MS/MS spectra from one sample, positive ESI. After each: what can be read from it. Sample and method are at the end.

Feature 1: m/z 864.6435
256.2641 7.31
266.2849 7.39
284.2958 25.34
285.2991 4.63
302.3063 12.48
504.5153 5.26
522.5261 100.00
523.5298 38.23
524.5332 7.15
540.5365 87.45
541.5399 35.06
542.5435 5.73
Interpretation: Tentatively the lipid Hex2Cer 34:0;O2 (C46H89NO13, [M+H]+). Confidence 0.63. RT = 617 s.
Annotated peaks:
  256.2641 C16H34NO+
  266.2849 C18H36N+
  284.2958 C18H38NO+
  302.3063 C18H40NO2+
  504.5153 C34H66NO+
  522.5261 C34H68NO2+
  540.5365 C34H70NO3+

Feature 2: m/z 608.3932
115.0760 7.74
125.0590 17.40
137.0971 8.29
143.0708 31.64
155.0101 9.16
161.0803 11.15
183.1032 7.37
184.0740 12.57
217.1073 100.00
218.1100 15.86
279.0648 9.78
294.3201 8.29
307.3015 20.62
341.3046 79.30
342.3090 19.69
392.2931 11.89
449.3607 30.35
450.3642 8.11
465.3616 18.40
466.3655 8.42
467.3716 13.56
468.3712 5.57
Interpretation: Ion formula probably C30H59NO9P+. Confidence 0.60. RT = 485 s.
Annotated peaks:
  115.0760 C6H11O2+
  125.0590 C7H9O2+
  137.0971 C9H13O+
  143.0708 C7H11O3+
  155.0101 C3H8O5P+
  161.0803 C7H13O4+
  184.0740 C5H15NO4P+
  217.1073 C10H17O5+
  307.3015 C21H39O+
  341.3046 C21H41O3+
  392.2931 C20H43NO4P+
  449.3607 C28H49O4+ loss of C2H10NO5P
  467.3716 C28H51O5+ loss of C2H8NO4P

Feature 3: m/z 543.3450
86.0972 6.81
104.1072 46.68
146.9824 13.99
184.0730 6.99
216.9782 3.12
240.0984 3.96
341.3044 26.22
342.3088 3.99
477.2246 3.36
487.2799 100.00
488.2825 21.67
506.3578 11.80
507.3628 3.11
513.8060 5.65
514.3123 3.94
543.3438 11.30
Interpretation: Neutral losses: C4H8 to 487.2799. Low-mass fragments fit 104.1072 C5H14NO+, 86.0972 C5H12N+. Often a marker: 104.1072 (choline); isomers are possible. No formula scored well. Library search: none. RT = 459 s

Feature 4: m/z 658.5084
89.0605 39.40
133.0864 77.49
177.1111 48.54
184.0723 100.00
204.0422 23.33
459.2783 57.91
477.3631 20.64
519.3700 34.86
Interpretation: Low-mass fragments fit 133.0864 C6H13O3+, 89.0605 C4H9O2+. Often a marker: 133.0864 (polyethylene glycol unit), 89.0605 (polyethylene glycol unit); isomers are possible. No formula scored well. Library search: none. RT = 485 s

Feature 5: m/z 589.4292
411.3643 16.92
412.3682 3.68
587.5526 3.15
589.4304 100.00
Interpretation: Ion formula probably C30H62NaO9+. Another ion of the same compound would help confirm this. RT = 510 s

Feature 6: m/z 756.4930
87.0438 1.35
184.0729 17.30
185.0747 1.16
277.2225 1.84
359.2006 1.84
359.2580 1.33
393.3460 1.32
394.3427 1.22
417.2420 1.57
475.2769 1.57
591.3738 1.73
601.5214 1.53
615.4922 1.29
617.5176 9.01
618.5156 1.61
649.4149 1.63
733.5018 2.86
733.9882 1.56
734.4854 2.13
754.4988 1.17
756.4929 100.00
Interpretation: Probably PC 36:8, C44H72NO8P, as [M+H-H2O]+. This scan alone may not settle the call. Confidence 0.71. RT = 618 s.
Annotated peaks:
  87.0438 C4H7O2+
  184.0729 C5H15NO4P+
  359.2006 C25H27O2+
  359.2580 C23H35O3+
  394.3427 C21H49NO3P+
  756.4929 precursor

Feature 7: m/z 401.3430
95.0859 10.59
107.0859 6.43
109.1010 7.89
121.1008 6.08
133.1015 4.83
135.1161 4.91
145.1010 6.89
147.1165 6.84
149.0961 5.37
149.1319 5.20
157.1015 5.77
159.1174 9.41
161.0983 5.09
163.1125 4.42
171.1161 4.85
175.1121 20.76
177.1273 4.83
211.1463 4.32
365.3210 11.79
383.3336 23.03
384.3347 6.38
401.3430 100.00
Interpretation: Ion C27H45O2+, likely [M+H]+ of C27H44O2; structure open. This scan alone may not settle the call. Confidence 0.73. RT = 566 s.
Annotated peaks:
  95.0859 C7H11+
  107.0859 C8H11+
  109.1010 C8H13+
  121.1008 C9H13+
  133.1015 C10H13+
  135.1161 C10H15+
  145.1010 C11H13+
  147.1165 C11H15+
  149.0961 C10H13O+
  149.1319 C11H17+
  157.1015 C12H13+
  159.1174 C12H15+
  163.1125 C11H15O+
  171.1161 C13H15+
  175.1121 C12H15O+
  177.1273 C12H17O+
  365.3210 C27H41+ loss of 2 H2O
  401.3430 precursor
Ranked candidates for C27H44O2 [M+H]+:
  alfacalcidol, C=C1C(=CC=C2CCCC3(C)C2CCC3C(C)CCCC(C)C)CC(O)CC1O 0.18
  7-Oxocholesterol, CC(C)CCCC(C)C1CCC2C3C(=O)C=C4CC(O)CCC4(C)C3CCC12C 0.06
  25-epoxycholesterol, CC(CCC1OC1(C)C)C1CCC2C3CC=C4CC(O)CCC4(C)C3CCC12C 0.06
  CC(C)CCCC(C)C1CCC2C3CC4=C5C(O4)C(O)CCC5(C)C3CCC12C 0.03
  CC(C)CCC1OC1(C)C1CCC2C3CC=C4CC(O)CCC4(C)C3CCC21C 0.03
  other 0.64

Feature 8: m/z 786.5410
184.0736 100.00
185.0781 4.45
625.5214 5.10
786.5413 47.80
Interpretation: Ion formula probably C46H77NO7P+. Another ion of the same compound would help confirm this. Confidence 0.56. RT = 609 s.
Annotated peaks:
  184.0736 C5H15NO4P+
  786.5413 precursor

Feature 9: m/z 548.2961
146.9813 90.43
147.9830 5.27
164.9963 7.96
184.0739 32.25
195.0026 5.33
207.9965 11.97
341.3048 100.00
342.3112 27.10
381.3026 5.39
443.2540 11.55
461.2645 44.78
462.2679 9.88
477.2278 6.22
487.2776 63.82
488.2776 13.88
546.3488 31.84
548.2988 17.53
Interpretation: Tentatively the lipid LPS 18:0 (C24H48NO9P, [M+Na]+). Confidence 0.64. RT = 451 s.
Annotated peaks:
  146.9813 C2H5NaO4P+
  195.0026 C3H9NaO6P+
  341.3048 C21H41O3+
  487.2776 C23H45NaO7P+ loss of CH3NO2
  548.2988 precursor

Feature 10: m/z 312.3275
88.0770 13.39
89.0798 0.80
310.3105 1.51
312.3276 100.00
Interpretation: The ion is C20H42NO+. This scan alone may not settle the call. RT = 565 s

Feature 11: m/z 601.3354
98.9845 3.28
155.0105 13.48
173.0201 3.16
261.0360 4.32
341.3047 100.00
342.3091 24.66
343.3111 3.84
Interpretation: Probably LPI 18:0, C27H53O12P, as [M+H]+. Confidence 0.78. RT = 445 s.
Annotated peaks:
  155.0105 C3H8O5P+
  261.0360 C6H14O9P+
  341.3047 C21H41O3+

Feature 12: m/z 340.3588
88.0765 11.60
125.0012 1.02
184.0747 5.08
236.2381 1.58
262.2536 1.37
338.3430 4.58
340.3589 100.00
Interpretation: Low-mass fragments fit 88.0765 C4H10NO+. Candidate ion formulas, none certain: C22H46NO+, score 0.53. Top candidate: [M+H]+ of C22H45NO. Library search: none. RT = 601 s

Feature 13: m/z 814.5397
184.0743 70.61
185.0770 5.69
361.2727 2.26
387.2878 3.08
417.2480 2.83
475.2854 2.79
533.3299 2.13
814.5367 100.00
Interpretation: Ion formula probably C47H77NO8P+. Class: Glycerophospholipids. This scan alone may not settle the call. Confidence 0.88. RT = 635 s.
Annotated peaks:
  184.0743 C5H15NO4P+
  387.2878 C25H39O3+
  814.5367 precursor

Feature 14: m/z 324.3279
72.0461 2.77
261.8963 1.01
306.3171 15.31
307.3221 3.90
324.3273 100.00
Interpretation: Ion C21H42NO+, likely [M+H]+ of C21H41NO; structure open. Confidence 0.76. RT = 575 s.
Annotated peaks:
  306.3171 C21H40N+ loss of H2O
  324.3273 precursor

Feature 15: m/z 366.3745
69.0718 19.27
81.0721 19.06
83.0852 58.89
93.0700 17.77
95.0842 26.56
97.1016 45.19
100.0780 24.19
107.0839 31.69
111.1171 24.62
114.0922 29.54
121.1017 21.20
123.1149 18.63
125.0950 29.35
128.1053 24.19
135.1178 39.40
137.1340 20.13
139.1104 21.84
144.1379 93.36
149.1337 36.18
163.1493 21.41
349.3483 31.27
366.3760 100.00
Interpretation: Neutral losses: NH3 to 349.3483. Candidate ion formulas, none certain: C24H48NO+, score 0.71. Top candidate: [M+H]+ of C24H47NO. Assuming C24H48NO+: main product ions: 349.3483 C24H45O+, 144.1379 C8H18NO+, 135.1178 C10H15+, 125.0950 C8H13O+, 121.1017 C9H13+, 114.0922 C6H12NO+, 111.1171 C8H15+, 97.1016 C7H13+, 93.0700 C7H9+, 83.0852 C6H11+. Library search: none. RT = 620 s

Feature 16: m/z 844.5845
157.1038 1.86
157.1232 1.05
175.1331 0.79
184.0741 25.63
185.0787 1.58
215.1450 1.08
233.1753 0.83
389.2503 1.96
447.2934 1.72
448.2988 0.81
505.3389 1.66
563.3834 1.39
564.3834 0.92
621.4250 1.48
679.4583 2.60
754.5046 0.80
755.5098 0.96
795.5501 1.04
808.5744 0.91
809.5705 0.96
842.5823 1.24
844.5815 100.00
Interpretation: Ion formula probably C49H83NO8P+. This scan alone may not settle the call. Confidence 0.75. RT = 632 s.
Annotated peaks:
  157.1232 C9H17O2+
  184.0741 C5H15NO4P+
  563.3834 C33H56O5P+
  621.4250 C36H62O6P+
  844.5815 precursor

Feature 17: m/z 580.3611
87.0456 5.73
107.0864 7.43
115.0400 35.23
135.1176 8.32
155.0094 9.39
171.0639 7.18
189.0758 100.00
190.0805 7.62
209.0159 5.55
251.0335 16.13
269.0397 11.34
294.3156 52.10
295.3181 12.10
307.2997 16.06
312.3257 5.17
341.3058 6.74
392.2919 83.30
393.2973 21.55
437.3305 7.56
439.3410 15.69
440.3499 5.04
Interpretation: Ion formula probably C28H55NO9P+. RT = 474 s.
Annotated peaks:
  107.0864 C8H11+
  115.0400 C5H7O3+
  135.1176 C10H15+
  155.0094 C3H8O5P+
  171.0639 C8H11O4+
  189.0758 C8H13O5+
  294.3156 C20H40N+
  307.2997 C21H39O+
  312.3257 C20H42NO+
  341.3058 C21H41O3+
  392.2919 C20H43NO4P+ loss of C8H12O5
  439.3410 C26H47O5+ loss of C2H8NO4P
  440.3499 C22H51NO5P+ loss of C6H4O4

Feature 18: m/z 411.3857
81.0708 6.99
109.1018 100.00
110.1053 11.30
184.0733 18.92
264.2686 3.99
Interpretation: Ion formula probably C26H51O3+. This scan alone may not settle the call. Confidence 0.69. RT = 588 s.
Annotated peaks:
  81.0708 C6H9+
  109.1018 C8H13+
Ranked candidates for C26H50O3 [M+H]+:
  4-(oxolan-2-yl)butan-2-yl octadecanoate, CCCCCCCCCCCCCCCCCC(=O)OC(C)CCC1CCCO1 0.12
  6-(oxiran-2-yl)hexyl octadecanoate, CCCCCCCCCCCCCCCCCC(=O)OCCCCCCC1CO1 0.04
  octyl (Z,12R)-12-hydroxyoctadec-9-enoate, CCCCCCCCOC(=O)CCCCCCCC=CCC(O)CCCCCC 0.04
  other 0.80

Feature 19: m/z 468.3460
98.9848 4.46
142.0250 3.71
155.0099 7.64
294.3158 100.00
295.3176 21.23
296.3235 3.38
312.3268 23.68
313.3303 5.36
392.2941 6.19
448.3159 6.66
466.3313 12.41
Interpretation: Probably LPE O-18:0, C23H50NO6P, as [M+H]+. Confidence 0.89. RT = 465 s.
Annotated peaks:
  98.9848 H4O4P+
  155.0099 C3H8O5P+
  294.3158 C20H40N+ loss of C3H11O6P
  312.3268 C20H42NO+ loss of C3H9O5P
  392.2941 C20H43NO4P+ loss of C3H8O2

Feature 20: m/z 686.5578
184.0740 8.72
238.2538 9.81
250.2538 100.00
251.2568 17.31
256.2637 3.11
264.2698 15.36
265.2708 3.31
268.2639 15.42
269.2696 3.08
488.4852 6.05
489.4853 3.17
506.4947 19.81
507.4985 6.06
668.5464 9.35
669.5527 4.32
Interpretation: Tentatively the lipid HexCer 33:1;O2 (C39H75NO8, [M+H]+). Confidence 0.56. RT = 611 s.
Annotated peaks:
  238.2538 C16H32N+
  250.2538 C17H32N+
  264.2698 C18H34N+
  268.2639 C17H34NO+
  488.4852 C33H62NO+ loss of C6H14O7
  506.4947 C33H64NO2+ loss of C6H12O6
  668.5464 C39H74NO7+ loss of H2O

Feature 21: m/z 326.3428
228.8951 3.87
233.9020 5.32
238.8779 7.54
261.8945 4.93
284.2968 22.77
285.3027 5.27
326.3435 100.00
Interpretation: The ion is C21H44NO+. This scan alone may not settle the call. RT = 581 s

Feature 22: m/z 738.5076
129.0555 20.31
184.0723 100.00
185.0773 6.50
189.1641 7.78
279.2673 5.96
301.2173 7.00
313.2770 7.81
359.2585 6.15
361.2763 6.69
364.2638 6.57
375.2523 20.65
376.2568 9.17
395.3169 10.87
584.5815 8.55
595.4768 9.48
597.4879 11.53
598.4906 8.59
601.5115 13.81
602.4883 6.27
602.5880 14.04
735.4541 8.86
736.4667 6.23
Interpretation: Ion formula probably C41H73NO8P+. Class: Glycerophospholipids. Confidence 0.80. RT = 616 s.
Annotated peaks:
  129.0555 C6H9O3+
  184.0723 C5H15NO4P+
  189.1641 C14H21+
  279.2673 C19H35O+
  301.2173 C20H29O2+
  359.2585 C23H35O3+
  364.2638 C25H34NO+
  375.2523 C23H35O4+
  395.3169 C24H43O4+
  597.4879 C39H65O4+ loss of C2H8NO4P
  602.4883 C34H69NO5P+ loss of C7H4O3

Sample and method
Source given for the study: food metagenome
Mass spectrometer: maXis
Material: Spleen_beef
Method: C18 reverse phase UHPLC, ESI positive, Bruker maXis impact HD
Setting: solid material, frozen
Extract: ethanol-water (19:1)
Title: GFOP - Food - Beverage - Data set 1
